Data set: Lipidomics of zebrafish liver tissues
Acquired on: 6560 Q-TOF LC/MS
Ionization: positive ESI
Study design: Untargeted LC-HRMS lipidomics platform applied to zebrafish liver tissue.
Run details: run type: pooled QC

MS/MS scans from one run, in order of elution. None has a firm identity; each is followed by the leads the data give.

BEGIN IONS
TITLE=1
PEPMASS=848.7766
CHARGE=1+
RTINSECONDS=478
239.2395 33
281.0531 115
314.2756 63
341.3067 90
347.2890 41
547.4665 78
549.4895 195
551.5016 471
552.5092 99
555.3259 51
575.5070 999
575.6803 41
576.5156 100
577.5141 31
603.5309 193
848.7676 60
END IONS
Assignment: The ion is C53H102NO6+. This scan alone may not settle the call.

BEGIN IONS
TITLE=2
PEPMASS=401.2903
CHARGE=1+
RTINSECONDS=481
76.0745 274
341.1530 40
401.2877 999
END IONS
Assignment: The ion is C20H42NaO6+. This ion alone may not settle the call.

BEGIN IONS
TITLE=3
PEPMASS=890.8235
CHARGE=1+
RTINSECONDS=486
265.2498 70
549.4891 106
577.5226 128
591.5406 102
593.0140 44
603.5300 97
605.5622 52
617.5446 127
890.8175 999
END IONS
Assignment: The ion is C56H108NO6+.

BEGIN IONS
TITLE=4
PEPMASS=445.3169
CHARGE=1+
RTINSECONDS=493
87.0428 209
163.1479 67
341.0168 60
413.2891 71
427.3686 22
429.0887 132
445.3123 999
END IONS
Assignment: Tentative composition C22H46NaO7+. This ion alone may not settle the call.

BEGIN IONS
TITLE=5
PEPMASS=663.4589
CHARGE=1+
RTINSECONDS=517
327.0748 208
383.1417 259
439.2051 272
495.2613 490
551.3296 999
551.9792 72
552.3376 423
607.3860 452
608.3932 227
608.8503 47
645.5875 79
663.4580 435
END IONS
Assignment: [M+H]+ of C42H63O4P, probably Tris(2,4-di-tert-butylphenyl)phosphate, CC(C)(C)c1ccc(OP(=O)(Oc2ccc(C(C)(C)C)cc2C(C)(C)C)Oc2ccc(C(C)(C)C)cc2C(C)(C)C)c(C(C)(C)C)c1.

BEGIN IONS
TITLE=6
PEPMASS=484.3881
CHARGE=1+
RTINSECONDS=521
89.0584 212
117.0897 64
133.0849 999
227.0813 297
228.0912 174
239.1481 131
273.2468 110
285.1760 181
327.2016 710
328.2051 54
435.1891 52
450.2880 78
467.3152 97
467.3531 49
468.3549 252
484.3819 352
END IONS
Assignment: Ion C24H54NO8+, likely [M+NH4]+ of C24H50O8; structure open. Likely class: Organooxygen compounds. This scan alone may not settle the call. Estimated probability 0.88.
Annotated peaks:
  133.0849 C6H13O3+
  239.1481 C10H23O6+
  327.2016 C14H31O8+
  484.3819 C24H54NO8+ precursor
Ranked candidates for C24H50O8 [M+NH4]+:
  CCCCCCCCCCOCCOCCOCCOCCOCCOCCOCCO 0.25
  CCCCCC(CCC)COCCOCCOCCOCCOCCOCCOCCO 0.04
  CCCCCCCCC(C)OCCOCCOCCOCCOCCOCCOCCO (in silico) 0.04
  none of these 0.67

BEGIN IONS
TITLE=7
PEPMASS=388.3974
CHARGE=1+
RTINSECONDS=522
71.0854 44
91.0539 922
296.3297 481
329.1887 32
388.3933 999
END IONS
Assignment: Likely N-Benzyldimethylstearyl ammonium, CCCCCCCCCCCCCCCCCC[N+](C)(C)Cc1ccccc1 or a close isomer (C27H50N, [M]+). Likely class: Benzene and substituted derivatives. Estimated probability 0.72.
Annotated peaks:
  71.0854 C5H11+
  91.0539 C7H7+
  296.3297 C20H42N+ loss of C7H8
  388.3933 C27H50N+ precursor
Ranked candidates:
  N-Benzyldimethylstearyl ammonium, CCCCCCCCCCCCCCCCCC[N+](C)(C)Cc1ccccc1 as [M]+ 0.14
  N-benzylicosan-1-amine, CCCCCCCCCCCCCCCCCCCCNCc1ccccc1 as [M+H]+ 0.04
  none of these 0.82

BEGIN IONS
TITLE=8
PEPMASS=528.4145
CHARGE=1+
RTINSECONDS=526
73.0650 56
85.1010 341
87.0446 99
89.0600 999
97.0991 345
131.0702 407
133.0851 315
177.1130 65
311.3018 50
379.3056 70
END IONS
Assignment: [M+NH4]+ of C26H54O9; a weak lead is CCCCCCCCCCOCCOCCOCCOCCOCCOCCOCCOCCO or something close to it. Likely class: Organooxygen compounds. Estimated probability 0.51.
Annotated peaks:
  73.0650 C4H9O+
  85.1010 C6H13+
  87.0446 C4H7O2+
  89.0600 C4H9O2+
  131.0702 C6H11O3+
  133.0851 C6H13O3+
  379.3056 C20H43O6+
Ranked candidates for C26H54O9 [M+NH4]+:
  CCCCCCCCCCOCCOCCOCCOCCOCCOCCOCCOCCO 0.27
  CC(C)CCCCCCCOCCOCCOCCOCCOCCOCCOCCOCCO 0.08
  CCCCCC(CCC)COCCOCCOCCOCCOCCOCCOCCOCCO 0.04
  none of these 0.61

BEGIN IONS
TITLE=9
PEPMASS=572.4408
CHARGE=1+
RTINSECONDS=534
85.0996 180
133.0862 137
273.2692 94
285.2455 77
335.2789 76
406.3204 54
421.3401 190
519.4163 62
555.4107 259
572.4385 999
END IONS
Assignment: Tentative composition C28H62NO10+. Estimated probability 0.59.
Annotated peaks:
  133.0862 C6H13O3+
  285.2455 C20H31N+•
  335.2789 C18H39O5+
  555.4107 C28H59O10+ loss of NH3
  572.4385 C28H62NO10+ precursor

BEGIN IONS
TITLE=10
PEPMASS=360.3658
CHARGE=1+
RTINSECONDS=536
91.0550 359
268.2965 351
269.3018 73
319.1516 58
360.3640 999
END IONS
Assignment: The ion is C25H46N+. This scan alone may not settle the call.

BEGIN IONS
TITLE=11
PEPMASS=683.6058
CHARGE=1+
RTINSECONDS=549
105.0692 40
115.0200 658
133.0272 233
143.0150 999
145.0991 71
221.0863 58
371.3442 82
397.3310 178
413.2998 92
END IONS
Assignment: [M+H]+ of C42H82O4S; a weak lead is octadecyl 3-(3-octadecoxy-3-oxopropyl)sulfanylpropanoate, CCCCCCCCCCCCCCCCCCOC(=O)CCSCCC(=O)OCCCCCCCCCCCCCCCCCC or something close to it. This scan alone may not settle the call. Estimated probability 0.57.
Annotated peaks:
  105.0692 C8H9+
  143.0150 C6H7O2S+
  397.3310 C24H45O4+
Ranked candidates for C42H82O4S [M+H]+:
  octadecyl 3-(3-octadecoxy-3-oxopropyl)sulfanylpropanoate, CCCCCCCCCCCCCCCCCCOC(=O)CCSCCC(=O)OCCCCCCCCCCCCCCCCCC 0.57
  none of these 0.43

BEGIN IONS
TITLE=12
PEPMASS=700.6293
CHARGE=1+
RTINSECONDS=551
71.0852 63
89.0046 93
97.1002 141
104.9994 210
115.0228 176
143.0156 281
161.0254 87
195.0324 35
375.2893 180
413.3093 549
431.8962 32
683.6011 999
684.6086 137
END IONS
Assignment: Tentative composition C42H86NO4S+. Estimated probability 0.53.
Annotated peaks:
  71.0852 C5H11+
  89.0046 C3H5OS+
  97.1002 C7H13+
  104.9994 C3H5O2S+
  143.0156 C6H7O2S+
  683.6011 C42H83O4S+ loss of NH3
Ranked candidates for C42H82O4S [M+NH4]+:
  octadecyl 3-(3-octadecoxy-3-oxopropyl)sulfanylpropanoate, CCCCCCCCCCCCCCCCCCOC(=O)CCSCCC(=O)OCCCCCCCCCCCCCCCCCC 0.44
  none of these 0.56

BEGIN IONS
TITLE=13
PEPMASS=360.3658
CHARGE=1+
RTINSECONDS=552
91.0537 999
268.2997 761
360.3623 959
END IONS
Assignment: [M]+ of C25H46N: Cetalkonium, CCCCCCCCCCCCCCCC[N+](C)(C)Cc1ccccc1, or an isomer much like it. Likely class: Benzene and substituted derivatives. Estimated probability 0.95.
Annotated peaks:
  91.0537 C7H7+
  268.2997 C18H38N+ loss of C7H8
  360.3623 C25H46N+ precursor
Ranked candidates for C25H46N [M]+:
  Cetalkonium, CCCCCCCCCCCCCCCC[N+](C)(C)Cc1ccccc1 0.47
  none of these 0.53

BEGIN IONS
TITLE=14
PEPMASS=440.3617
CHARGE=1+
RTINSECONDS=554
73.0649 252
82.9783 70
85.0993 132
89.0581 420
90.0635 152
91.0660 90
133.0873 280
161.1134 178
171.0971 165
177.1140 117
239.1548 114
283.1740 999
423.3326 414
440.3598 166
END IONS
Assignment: The ion is C22H50NO7+. This scan alone may not settle the call.

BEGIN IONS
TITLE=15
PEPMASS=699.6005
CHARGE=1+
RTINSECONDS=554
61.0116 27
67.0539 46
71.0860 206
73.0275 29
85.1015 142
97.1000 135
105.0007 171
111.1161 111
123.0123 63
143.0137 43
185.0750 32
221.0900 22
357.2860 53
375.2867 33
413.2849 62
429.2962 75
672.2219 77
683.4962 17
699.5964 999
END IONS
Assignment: By mass alone: 85.1015 C6H13+, 67.0539 C5H7+.
